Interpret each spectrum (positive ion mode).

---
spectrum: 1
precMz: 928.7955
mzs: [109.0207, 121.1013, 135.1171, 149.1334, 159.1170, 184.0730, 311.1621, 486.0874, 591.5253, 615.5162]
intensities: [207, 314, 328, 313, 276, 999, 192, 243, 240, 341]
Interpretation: Small ions: 159.1170 C12H15+, 121.1013 C9H13+. No confident formula. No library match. Elutes at 20.2 min. CE 30.

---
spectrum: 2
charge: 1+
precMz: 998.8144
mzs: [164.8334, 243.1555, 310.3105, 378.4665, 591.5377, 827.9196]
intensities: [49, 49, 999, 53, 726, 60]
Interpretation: Tentative composition C58H113NO9P+. The spectrum may be mixed. Elutes at 20.2 min. CE 30.
Assigned peaks: 310.3105 = C20H40NO+
Ranked candidates for C58H112NO9P [M+H]+: CCCCCCC=CCCCCCCCC(=O)OCC(COP(=O)(O)OCCNC(=O)CCCCCCCCCCCCCCCCC)OC(=O)CCCCCCCCCCCCCCCCCC (0.10) | CCCCCCCCC=CCCCCCCCC(=O)OCC(COP(=O)(O)OCCNC(=O)CCCCCCCCCCCCCCCCC)OC(=O)CCCCCCCCCCCCCCCC (0.05) | CCCCCCCCC=CCCCCCCCCCC(=O)OCC(COP(=O)(O)OCCNC(=O)CCCCCCCCCCCCCCCCC)OC(=O)CCCCCCCCCCCCCC (0.05) | CCCCC=CCCCCCCCC(=O)OC(COC(=O)CCCCCCCCCCCCCCCCCCCC)COP(=O)(O)OCCNC(=O)CCCCCCCCCCCCCCCCC (0.04) | CCCCCCC=CCCCCCCCCCC(=O)OCC(COP(=O)(O)OCCNC(=O)CCCCCCCCCCCCCCCCC)OC(=O)CCCCCCCCCCCCCCCC (0.04) | none of these (0.72)

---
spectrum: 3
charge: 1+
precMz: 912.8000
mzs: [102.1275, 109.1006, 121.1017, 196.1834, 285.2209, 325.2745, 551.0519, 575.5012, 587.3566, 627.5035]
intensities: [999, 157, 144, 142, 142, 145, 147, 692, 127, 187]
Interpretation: Tentative composition C58H106NO6+. Elutes at 20.2 min. CE 30.
Assigned peaks: 109.1006 = C8H13+ | 121.1017 = C9H13+ | 285.2209 = C20H29O+ | 575.5012 = C37H67O4+

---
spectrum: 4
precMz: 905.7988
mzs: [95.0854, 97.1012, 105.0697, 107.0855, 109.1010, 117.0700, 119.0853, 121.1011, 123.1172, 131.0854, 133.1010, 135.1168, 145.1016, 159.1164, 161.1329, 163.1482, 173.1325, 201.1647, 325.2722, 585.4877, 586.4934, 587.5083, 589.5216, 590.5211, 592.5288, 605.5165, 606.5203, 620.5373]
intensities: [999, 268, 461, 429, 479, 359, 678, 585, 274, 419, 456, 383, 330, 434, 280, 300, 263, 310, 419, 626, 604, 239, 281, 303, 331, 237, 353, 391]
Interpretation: The ion is C56H106NO7+. Likely class: Glycerolipids. What was isolated is the M+1 isotope of that ion. The spectrum may be mixed. Elutes at 20.2 min. CE 30.

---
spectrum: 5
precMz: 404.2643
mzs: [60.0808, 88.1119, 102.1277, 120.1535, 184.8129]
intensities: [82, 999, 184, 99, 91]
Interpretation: Tentative composition C20H38NO7+. This scan alone may not settle the call. Elutes at 20.2 min. CE 30.
Assigned peaks: 60.0808 = C3H10N+ | 88.1119 = C5H14N+ | 102.1277 = C6H16N+

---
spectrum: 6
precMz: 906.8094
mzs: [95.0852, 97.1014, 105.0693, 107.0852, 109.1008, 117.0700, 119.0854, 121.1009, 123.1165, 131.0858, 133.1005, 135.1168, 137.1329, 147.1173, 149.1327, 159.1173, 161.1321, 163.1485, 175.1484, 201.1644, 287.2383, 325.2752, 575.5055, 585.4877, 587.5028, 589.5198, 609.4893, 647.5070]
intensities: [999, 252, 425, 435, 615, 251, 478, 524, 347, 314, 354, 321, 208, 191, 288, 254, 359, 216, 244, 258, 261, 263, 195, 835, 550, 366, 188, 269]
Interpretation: Small ions: 161.1321 C12H17+, 149.1327 C11H17+, 135.1168 C10H15+, 133.1005 C10H13+, 131.0858 C10H11+, 123.1165 C9H15+, 121.1009 C9H13+, 119.0854 C9H11+, 117.0700 C9H9+, 109.1008 C8H13+, 107.0852 C8H11+, 105.0693 C8H9+, 97.1014 C7H13+, 95.0852 C7H11+. No confident formula. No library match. The spectrum may be mixed. Elutes at 20.2 min. CE 30.

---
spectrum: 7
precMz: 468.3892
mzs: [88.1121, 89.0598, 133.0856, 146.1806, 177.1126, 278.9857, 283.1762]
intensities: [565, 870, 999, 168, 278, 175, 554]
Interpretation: Tentative composition C24H54NO7+. Likely class: Organooxygen compounds. Elutes at 20.2 min. CE 30.

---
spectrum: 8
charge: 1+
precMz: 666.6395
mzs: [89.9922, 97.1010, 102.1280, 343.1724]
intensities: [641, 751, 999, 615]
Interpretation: Tentative composition C42H84NO4+. Elutes at 20.2 min. CE 30.
Assigned peaks: 97.1010 = C7H13+

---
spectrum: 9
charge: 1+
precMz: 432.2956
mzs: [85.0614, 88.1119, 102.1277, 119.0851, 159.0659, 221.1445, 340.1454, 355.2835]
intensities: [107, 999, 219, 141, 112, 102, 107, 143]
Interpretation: Tentative composition C22H42NO7+. Elutes at 20.2 min. CE 30.
Assigned peaks: 88.1119 = C5H14N+ | 102.1277 = C6H16N+ | 119.0851 = C9H11+ | 159.0659 = C7H11O4+ | 355.2835 = C21H39O4+
Ranked candidates for C22H38O7 [M+NH4]+: Ascorbyl palmitate, CCCCCCCCCCCCCCCC(=O)OCC(O)C1OC(=O)C(O)=C1O (0.14) | none of these (0.86)

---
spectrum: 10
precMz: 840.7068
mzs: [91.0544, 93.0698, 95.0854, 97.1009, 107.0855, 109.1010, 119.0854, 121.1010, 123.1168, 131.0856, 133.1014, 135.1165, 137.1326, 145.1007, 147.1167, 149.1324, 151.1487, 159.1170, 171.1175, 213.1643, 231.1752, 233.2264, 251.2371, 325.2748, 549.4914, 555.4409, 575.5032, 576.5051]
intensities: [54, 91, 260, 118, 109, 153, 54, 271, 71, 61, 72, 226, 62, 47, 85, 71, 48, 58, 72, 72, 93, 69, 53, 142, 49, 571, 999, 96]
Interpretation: Tentative composition C53H94NO6+. Elutes at 20.2 min. CE 30.
Assigned peaks: 91.0544 = C7H7+ | 93.0698 = C7H9+ | 95.0854 = C7H11+ | 97.1009 = C7H13+ | 107.0855 = C8H11+ | 109.1010 = C8H13+ | 119.0854 = C9H11+ | 121.1010 = C9H13+ | 123.1168 = C9H15+ | 131.0856 = C10H11+ | 133.1014 = C10H13+ | 135.1165 = C10H15+ | 137.1326 = C10H17+ | 145.1007 = C11H13+ | 147.1167 = C11H15+ | 149.1324 = C11H17+ | 151.1487 = C11H19+ | 159.1170 = C12H15+ | 171.1175 = C13H15+ | 213.1643 = C16H21+ | 233.2264 = C17H29+ | 251.2371 = C17H31O+ | 555.4409 = C36H59O4+ | 575.5032 = C37H67O4+

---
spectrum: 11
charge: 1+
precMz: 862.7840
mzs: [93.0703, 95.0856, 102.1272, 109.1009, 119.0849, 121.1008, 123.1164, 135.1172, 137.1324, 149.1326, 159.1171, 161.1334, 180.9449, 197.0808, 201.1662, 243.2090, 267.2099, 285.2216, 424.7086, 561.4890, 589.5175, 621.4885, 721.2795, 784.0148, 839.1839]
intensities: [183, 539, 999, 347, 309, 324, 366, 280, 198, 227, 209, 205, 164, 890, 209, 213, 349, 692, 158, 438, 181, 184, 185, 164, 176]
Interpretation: Tentative composition C54H104NO6+. Likely class: Glycerolipids. This scan alone may not settle the call. Elutes at 20.2 min. CE 30.
Assigned peaks: 93.0703 = C7H9+ | 95.0856 = C7H11+ | 109.1009 = C8H13+ | 119.0849 = C9H11+ | 121.1008 = C9H13+ | 123.1164 = C9H15+ | 135.1172 = C10H15+ | 137.1324 = C10H17+ | 149.1326 = C11H17+ | 159.1171 = C12H15+ | 197.0808 = C10H13O4+ | 267.2099 = C20H27+ | 285.2216 = C20H29O+ | 589.5175 = C38H69O4+

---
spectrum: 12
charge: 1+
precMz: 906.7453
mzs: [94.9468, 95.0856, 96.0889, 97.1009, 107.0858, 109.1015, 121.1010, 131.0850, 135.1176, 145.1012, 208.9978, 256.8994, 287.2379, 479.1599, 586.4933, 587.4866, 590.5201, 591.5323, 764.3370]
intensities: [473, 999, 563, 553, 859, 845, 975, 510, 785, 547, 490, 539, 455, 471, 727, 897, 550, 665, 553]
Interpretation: Tentative composition C58H98NO6+. Elutes at 20.2 min. CE 30.

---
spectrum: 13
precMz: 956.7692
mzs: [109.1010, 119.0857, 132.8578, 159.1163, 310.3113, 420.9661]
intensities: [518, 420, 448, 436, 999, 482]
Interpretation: The ion is C62H102NO6+. This scan alone may not settle the call. Elutes at 20.2 min. CE 30.

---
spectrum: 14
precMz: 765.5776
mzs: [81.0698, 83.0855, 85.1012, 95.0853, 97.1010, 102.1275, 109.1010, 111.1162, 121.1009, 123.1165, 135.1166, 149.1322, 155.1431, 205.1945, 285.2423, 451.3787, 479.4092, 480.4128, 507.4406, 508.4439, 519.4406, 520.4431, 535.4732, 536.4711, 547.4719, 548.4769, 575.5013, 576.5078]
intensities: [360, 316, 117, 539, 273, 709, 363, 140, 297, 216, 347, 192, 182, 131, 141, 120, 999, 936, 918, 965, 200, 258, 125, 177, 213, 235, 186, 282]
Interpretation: Small ions: 155.1431 C10H19O+, 149.1322 C11H17+, 135.1166 C10H15+, 123.1165 C9H15+, 121.1009 C9H13+, 111.1162 C8H15+, 109.1010 C8H13+, 102.1275 C6H16N+, 97.1010 C7H13+, 95.0853 C7H11+, 85.1012 C6H13+, 83.0855 C6H11+, 81.0698 C6H9+. No confident formula. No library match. The spectrum may be mixed. Elutes at 20.2 min. CE 30.

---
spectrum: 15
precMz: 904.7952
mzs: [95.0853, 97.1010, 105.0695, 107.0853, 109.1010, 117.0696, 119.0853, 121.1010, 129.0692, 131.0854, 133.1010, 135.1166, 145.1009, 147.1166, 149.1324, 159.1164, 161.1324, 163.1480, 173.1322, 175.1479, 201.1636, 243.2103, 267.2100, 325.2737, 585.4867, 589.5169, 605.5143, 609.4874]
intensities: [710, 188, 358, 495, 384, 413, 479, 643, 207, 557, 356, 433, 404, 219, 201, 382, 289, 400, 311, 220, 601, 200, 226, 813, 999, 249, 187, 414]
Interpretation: The ion is C56H106NO7+. Likely class: Glycerolipids. This scan alone may not settle the call. The spectrum may be mixed. Elutes at 20.2 min. CE 30.
Assigned peaks: 95.0853 = C7H11+ | 97.1010 = C7H13+ | 105.0695 = C8H9+ | 107.0853 = C8H11+ | 109.1010 = C8H13+ | 117.0696 = C9H9+ | 119.0853 = C9H11+ | 121.1010 = C9H13+ | 129.0692 = C10H9+ | 131.0854 = C10H11+ | 133.1010 = C10H13+ | 135.1166 = C10H15+ | 145.1009 = C11H13+ | 147.1166 = C11H15+ | 149.1324 = C11H17+ | 159.1164 = C12H15+ | 161.1324 = C12H17+ | 163.1480 = C12H19+ | 173.1322 = C13H17+ | 175.1479 = C13H19+ | 201.1636 = C15H21+ | 243.2103 = C18H27+ | 267.2100 = C20H27+ | 325.2737 = C20H37O3+ | 589.5169 = C38H69O4+ | 605.5143 = C38H69O5+

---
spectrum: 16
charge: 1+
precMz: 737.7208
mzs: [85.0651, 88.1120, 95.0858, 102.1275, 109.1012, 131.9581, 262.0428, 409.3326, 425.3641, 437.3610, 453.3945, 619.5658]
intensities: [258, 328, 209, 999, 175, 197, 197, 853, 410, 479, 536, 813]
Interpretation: Tentative composition C47H94NO4+. What was isolated is the M+1 isotope of that ion. Elutes at 20.2 min. CE 30.

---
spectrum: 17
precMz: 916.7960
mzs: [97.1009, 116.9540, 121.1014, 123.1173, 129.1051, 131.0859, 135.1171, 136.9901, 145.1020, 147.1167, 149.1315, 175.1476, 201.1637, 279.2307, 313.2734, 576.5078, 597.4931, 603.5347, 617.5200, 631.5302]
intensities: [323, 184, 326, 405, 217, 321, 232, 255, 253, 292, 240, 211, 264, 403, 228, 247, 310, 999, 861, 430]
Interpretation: Tentative composition C57H106NO7+. This scan alone may not settle the call. Elutes at 20.2 min. CE 30.
Assigned peaks: 97.1009 = C7H13+ | 121.1014 = C9H13+ | 123.1173 = C9H15+ | 131.0859 = C10H11+ | 135.1171 = C10H15+ | 147.1167 = C11H15+ | 149.1315 = C11H17+ | 175.1476 = C13H19+ | 201.1637 = C15H21+ | 279.2307 = C18H31O2+ | 313.2734 = C19H37O3+ | 603.5347 = C39H71O4+ | 631.5302 = C40H71O5+

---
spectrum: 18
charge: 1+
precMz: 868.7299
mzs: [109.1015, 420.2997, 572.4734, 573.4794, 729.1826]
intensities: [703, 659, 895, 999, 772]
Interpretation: Tentative composition C55H96NO6+. What was isolated is the M+2 isotope of that ion. Elutes at 20.2 min. CE 30.

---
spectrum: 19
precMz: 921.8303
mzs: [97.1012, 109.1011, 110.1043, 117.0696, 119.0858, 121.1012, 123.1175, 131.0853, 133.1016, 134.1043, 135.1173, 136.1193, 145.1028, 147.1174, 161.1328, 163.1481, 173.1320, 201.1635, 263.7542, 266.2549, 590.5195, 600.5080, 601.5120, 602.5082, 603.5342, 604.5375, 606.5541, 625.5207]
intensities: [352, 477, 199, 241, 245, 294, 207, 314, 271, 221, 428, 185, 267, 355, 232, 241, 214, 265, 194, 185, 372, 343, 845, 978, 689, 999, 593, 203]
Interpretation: Small ions: 173.1320 C13H17+, 163.1481 C12H19+, 131.0853 C10H11+, 121.1012 C9H13+, 117.0696 C9H9+, 109.1011 C8H13+, 97.1012 C7H13+. No confident formula. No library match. The spectrum may be mixed. Elutes at 20.2 min. CE 30.

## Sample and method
MS platform: Thermo Orbitrap ID-X Tribrid
This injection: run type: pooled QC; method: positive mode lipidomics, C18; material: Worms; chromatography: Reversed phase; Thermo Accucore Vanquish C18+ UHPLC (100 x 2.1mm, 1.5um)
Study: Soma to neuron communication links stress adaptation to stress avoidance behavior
